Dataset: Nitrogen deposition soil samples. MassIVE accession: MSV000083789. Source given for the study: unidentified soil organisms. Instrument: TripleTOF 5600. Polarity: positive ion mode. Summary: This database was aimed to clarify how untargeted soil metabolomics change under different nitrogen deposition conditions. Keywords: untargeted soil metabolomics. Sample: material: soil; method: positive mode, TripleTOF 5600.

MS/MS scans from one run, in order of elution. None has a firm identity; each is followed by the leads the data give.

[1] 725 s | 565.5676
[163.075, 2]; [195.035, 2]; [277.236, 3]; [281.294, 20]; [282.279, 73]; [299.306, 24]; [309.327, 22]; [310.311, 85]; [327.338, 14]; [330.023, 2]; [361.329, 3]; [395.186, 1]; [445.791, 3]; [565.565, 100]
[M+H]+ of C36H72N2O2; probably N-[2-(hexadecanoylamino)ethyl]octadecanamide, CCCCCCCCCCCCCCCCCC(=O)NCCNC(=O)CCCCCCCCCCCCCCC or a near isomer. Likely class: Fatty Acyls. Confidence 0.73.
Ranked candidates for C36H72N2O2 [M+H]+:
- 73% N-[2-(hexadecanoylamino)ethyl]octadecanamide, CCCCCCCCCCCCCCCCCC(=O)NCCNC(=O)CCCCCCCCCCCCCCC
- 27% something else
Peak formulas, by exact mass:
- m/z 565.565 C36H73N2O2+ (precursor)
- m/z 327.338 C20H43N2O+
- m/z 310.311 C20H40NO+
- m/z 309.327 C20H41N2+
- m/z 299.306 C18H39N2O+
- m/z 282.279 C18H36NO+
- m/z 281.294 C18H37N2+

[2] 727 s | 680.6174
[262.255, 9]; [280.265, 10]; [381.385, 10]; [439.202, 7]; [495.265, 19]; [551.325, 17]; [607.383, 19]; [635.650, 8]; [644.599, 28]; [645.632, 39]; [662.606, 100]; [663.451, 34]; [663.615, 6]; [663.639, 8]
Best ion formula, uncertain: C42H82NO5+. This ion alone may not settle the call. Confidence 0.66.
Peak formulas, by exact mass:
- m/z 662.606 C42H80NO4+ (loss of H2O)
- m/z 644.599 C42H78NO3+ (loss of 2 H2O)
- m/z 280.265 C18H34NO+
- m/z 262.255 C18H32N+

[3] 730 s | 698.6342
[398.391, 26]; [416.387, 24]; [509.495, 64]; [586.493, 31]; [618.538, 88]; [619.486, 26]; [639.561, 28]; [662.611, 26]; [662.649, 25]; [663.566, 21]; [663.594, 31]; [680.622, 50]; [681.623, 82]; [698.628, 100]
Best ion formula, uncertain: C42H84NO6+. A better scan would help confirm this. Confidence 0.78.
Peak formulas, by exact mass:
- m/z 698.628 C42H84NO6+ (precursor)
- m/z 680.622 C42H82NO5+ (loss of H2O)
- m/z 663.594 C42H79O5+ (loss of H2O + NH3)
- m/z 662.611 C42H80NO4+ (loss of 2 H2O)
- m/z 639.561 C39H75O6+ (loss of C3H9N)
- m/z 509.495 C33H65O3+

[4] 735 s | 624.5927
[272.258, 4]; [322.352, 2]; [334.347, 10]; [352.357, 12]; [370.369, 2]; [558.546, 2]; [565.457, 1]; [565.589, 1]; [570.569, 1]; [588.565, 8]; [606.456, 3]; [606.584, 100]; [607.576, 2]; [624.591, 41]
A weak lead: Cer 39:1;O3, C39H77NO4, [M+H]+. Confidence 0.54.
Peak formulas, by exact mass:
- m/z 624.591 C39H78NO4+ (precursor)
- m/z 606.584 C39H76NO3+ (loss of H2O)
- m/z 352.357 C23H46NO+
- m/z 334.347 C23H44N+
- m/z 272.258 C16H34NO2+

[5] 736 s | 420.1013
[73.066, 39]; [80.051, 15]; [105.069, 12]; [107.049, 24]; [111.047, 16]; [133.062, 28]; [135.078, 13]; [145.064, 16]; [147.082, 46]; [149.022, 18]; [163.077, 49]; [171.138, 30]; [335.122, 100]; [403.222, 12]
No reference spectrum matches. Formula: undetermined. Low-mass fragments fit 80.051 C5H6N+.

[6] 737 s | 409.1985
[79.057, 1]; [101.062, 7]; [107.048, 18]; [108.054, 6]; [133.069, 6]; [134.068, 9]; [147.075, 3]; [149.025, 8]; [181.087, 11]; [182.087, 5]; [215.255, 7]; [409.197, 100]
Composition C23H30NaO5+; not identified further. This ion alone may not settle the call.

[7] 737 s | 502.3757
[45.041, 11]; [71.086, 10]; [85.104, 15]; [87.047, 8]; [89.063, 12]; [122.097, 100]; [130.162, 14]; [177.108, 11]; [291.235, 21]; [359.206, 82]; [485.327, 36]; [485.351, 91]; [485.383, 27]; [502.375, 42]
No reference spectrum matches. Formula: undetermined. Neutral losses: NH3 to 485.351. Low-mass fragments fit 122.097 C8H12N+, 71.086 C5H11+.

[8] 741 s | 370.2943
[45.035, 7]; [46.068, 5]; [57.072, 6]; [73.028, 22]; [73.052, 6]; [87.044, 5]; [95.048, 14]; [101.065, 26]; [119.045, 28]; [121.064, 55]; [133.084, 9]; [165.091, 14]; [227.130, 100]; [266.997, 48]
Best ion formula, uncertain: C21H40NO4+. Confidence 0.81.
Peak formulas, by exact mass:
- m/z 227.130 C12H19O4+
- m/z 165.091 C10H13O2+
- m/z 121.064 C8H9O+
- m/z 95.048 C6H7O+
- m/z 87.044 C4H7O2+
- m/z 73.028 C3H5O2+

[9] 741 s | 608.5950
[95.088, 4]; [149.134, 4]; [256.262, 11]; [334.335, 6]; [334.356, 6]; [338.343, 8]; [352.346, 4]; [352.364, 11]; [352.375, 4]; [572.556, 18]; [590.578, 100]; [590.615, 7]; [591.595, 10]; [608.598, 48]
Composition C39H78NO3+; not identified further.

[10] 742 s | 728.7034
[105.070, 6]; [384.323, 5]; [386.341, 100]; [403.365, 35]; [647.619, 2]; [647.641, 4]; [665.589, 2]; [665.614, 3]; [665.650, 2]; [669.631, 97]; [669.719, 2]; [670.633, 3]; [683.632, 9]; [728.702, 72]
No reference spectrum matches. Ranked ion formulas (unconfirmed): C47H90N3O2+, score 0.47. Neutral losses: C3H9N to 669.631. Low-mass fragments fit 105.070 C8H9+.

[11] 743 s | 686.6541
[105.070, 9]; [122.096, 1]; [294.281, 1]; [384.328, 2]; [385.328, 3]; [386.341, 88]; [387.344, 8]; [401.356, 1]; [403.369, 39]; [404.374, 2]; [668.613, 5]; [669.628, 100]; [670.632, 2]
Ion C44H84N3O2+, likely [M+NH4]+ of C44H80N2O2; structure open. Confidence 0.80.
Ranked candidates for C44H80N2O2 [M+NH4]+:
- 48% CCCCCCCCCCCCCCCCCC(=O)NCc1cccc(CNC(=O)CCCCCCCCCCCCCCCCC)c1
- 3% CCCCCCCCCCCCCCCCCC(=O)NCc1ccc(CNC(=O)CCCCCCCCCCCCCCCCC)cc1
- 49% something else
Peak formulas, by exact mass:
- m/z 669.628 C44H81N2O2+ (loss of NH3)
- m/z 403.369 C26H47N2O+
- m/z 386.341 C26H44NO+
- m/z 105.070 C8H9+

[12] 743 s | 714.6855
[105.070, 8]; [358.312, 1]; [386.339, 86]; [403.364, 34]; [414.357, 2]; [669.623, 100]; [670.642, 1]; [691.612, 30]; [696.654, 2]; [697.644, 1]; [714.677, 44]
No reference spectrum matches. Formula: undetermined. Neutral losses: C2H7N to 669.623. Low-mass fragments fit 105.070 C8H9+.

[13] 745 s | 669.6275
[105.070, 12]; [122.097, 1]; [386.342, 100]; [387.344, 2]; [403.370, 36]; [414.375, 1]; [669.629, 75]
Tentatively CCCCCCCCCCCCCCCCCC(=O)NCc1cccc(CNC(=O)CCCCCCCCCCCCCCCCC)c1 or a related isomer (C44H80N2O2, [M+H]+). Confidence 0.60.
Ranked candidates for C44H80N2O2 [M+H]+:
- 60% CCCCCCCCCCCCCCCCCC(=O)NCc1cccc(CNC(=O)CCCCCCCCCCCCCCCCC)c1
- 40% something else
Peak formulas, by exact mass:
- m/z 669.629 C44H81N2O2+ (precursor)
- m/z 403.370 C26H47N2O+
- m/z 386.342 C26H44NO+
- m/z 105.070 C8H9+

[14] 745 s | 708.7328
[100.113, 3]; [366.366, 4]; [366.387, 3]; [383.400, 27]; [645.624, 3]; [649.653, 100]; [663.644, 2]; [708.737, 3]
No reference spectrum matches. Ranked ion formulas (unconfirmed): C50H94N+, score 0.12.

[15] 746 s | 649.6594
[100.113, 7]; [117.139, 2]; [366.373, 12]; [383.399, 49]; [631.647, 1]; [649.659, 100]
Tentatively N-[6-(octadecanoylamino)hexyl]octadecanamide, CCCCCCCCCCCCCCCCCC(=O)NCCCCCCNC(=O)CCCCCCCCCCCCCCCCC or a related isomer (C42H84N2O2, [M+H]+). Likely class: Fatty Acyls. Confidence 0.63.
Ranked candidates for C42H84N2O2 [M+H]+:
- 63% N-[6-(octadecanoylamino)hexyl]octadecanamide, CCCCCCCCCCCCCCCCCC(=O)NCCCCCCNC(=O)CCCCCCCCCCCCCCCCC
- 37% something else
Peak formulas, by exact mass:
- m/z 649.659 C42H85N2O2+ (precursor)
- m/z 383.399 C24H51N2O+
- m/z 366.373 C24H48NO+
- m/z 100.113 C6H14N+

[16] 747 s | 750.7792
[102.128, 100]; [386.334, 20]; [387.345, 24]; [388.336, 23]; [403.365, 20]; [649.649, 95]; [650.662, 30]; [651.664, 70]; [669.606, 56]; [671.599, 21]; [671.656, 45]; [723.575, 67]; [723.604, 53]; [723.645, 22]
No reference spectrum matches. Ranked ion formulas (unconfirmed): C53H100N+, score 0.09. Low-mass fragments fit 102.128 C6H16N+.

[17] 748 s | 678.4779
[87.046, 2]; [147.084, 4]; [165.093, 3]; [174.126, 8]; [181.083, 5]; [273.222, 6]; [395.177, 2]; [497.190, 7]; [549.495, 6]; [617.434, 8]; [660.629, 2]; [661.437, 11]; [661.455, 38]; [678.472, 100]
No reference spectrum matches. Formula: undetermined. Neutral losses: NH3 to 661.455. Low-mass fragments fit 87.046 C4H7O2+.

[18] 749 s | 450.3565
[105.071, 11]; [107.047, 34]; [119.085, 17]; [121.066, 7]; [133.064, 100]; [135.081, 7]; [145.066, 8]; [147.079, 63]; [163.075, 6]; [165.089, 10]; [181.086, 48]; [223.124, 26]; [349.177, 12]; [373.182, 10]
Best ion formula, uncertain: C27H48NO4+. Confidence 0.53.
Peak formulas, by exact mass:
- m/z 181.086 C10H13O3+
- m/z 163.075 C10H11O2+
- m/z 147.079 C10H11O+
- m/z 145.066 C10H9O+
- m/z 135.081 C9H11O+
- m/z 133.064 C9H9O+
- m/z 121.066 C8H9O+
- m/z 119.085 C9H11+
- m/z 105.071 C8H9+

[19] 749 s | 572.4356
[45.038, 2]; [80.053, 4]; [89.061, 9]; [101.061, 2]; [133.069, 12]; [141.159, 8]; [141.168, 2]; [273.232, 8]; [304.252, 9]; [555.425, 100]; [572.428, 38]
Best ion formula, uncertain: C28H62NO10+. A better scan would help confirm this. Much of the strong signal is not assigned to this ion.

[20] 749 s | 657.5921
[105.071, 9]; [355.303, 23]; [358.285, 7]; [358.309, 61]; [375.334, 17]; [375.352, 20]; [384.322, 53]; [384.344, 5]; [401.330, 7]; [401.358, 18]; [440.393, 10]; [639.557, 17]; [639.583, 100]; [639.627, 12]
Ion C42H77N2O3+, likely [M+H]+ of C42H76N2O3; structure open. Likely class: Fatty Acyls. Confidence 0.82.
Peak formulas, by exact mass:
- m/z 639.583 C42H75N2O2+ (loss of H2O)
- m/z 440.393 C30H50NO+
- m/z 384.344 C23H46NO3+
- m/z 375.334 C24H43N2O+
- m/z 358.309 C24H40NO+
- m/z 355.303 C25H39O+
- m/z 105.071 C8H9+

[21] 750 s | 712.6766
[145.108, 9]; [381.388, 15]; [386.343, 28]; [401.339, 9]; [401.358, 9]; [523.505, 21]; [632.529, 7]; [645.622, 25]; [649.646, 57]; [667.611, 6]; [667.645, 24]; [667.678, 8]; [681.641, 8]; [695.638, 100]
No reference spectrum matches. Ranked ion formulas (unconfirmed): C44H90NO5+, score 0.23.

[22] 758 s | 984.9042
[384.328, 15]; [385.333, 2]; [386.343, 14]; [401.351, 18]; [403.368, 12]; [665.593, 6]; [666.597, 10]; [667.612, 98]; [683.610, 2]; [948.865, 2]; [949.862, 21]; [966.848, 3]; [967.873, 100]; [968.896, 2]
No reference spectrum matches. Formula: undetermined. Neutral losses: NH3 to 967.873, H2O + NH3 to 949.862.

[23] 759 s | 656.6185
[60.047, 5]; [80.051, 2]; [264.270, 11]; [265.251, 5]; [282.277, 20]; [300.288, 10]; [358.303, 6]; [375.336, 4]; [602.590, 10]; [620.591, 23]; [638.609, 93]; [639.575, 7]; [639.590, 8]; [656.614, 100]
A weak lead: Cer 40:0;O4, C40H81NO5, [M+H]+. Confidence 0.52.
Peak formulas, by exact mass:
- m/z 656.614 C40H82NO5+ (precursor)
- m/z 639.590 C40H79O5+ (loss of NH3)
- m/z 638.609 C40H80NO4+ (loss of H2O)
- m/z 602.590 C40H76NO2+ (loss of 3 H2O)
- m/z 300.288 C18H38NO2+
- m/z 282.277 C18H36NO+
- m/z 265.251 C18H33O+
- m/z 264.270 C18H34N+

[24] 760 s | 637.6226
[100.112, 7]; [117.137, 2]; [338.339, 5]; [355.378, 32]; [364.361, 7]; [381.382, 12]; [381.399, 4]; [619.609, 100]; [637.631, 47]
Ion C40H81N2O3+, likely [M+H]+ of C40H80N2O3; structure open. Likely class: Fatty Acyls. Confidence 0.95.
Ranked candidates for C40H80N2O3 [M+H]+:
- 6% CCCCCCCCCCCCCCCC(=O)NCCCCCCNC(=O)CCCCCCCCCCC(O)CCCCCC (in silico)
- 4% CCCCCCCCCCCCCCCC(=O)NCCCCCCNC(=O)CC(O)CCCCCCCCCCCCCCC (in silico)
- 90% something else
Peak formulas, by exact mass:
- m/z 637.631 C40H81N2O3+ (precursor)
- m/z 619.609 C40H79N2O2+ (loss of H2O)
- m/z 381.382 C24H49N2O+
- m/z 364.361 C24H46NO+
- m/z 338.339 C22H44NO+
- m/z 100.112 C6H14N+

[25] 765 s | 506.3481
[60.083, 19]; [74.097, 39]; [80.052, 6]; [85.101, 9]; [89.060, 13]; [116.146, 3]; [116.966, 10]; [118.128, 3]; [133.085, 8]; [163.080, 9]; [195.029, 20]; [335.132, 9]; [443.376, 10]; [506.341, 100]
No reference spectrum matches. Formula: undetermined. Low-mass fragments fit 89.060 C4H9O2+, 85.101 C6H13+, 74.097 C4H12N+.

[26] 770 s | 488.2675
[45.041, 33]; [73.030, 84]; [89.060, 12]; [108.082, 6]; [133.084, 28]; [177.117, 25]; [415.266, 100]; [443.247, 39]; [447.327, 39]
Best ion formula, uncertain: C20H42NO12+. A better scan would help confirm this.

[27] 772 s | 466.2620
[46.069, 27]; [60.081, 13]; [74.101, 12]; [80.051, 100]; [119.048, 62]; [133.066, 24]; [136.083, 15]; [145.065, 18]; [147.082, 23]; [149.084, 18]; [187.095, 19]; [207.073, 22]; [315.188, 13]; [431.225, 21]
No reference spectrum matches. Formula: undetermined. Neutral losses: H2O + NH3 to 431.225. Low-mass fragments fit 60.081 C3H10N+.

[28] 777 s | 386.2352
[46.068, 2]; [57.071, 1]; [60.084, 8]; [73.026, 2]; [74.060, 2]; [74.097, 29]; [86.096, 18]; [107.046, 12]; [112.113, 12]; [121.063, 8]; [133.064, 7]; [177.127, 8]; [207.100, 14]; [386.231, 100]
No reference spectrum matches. Formula: undetermined. Low-mass fragments fit 112.113 C7H14N+, 86.096 C5H12N+, 74.097 C4H12N+, 74.060 C3H8NO+.

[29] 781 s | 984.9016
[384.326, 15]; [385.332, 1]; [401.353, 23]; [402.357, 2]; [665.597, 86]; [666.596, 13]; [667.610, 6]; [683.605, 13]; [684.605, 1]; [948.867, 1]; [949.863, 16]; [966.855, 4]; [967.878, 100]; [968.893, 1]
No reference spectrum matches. Formula: undetermined. Neutral losses: NH3 to 967.878, H2O + NH3 to 949.863.
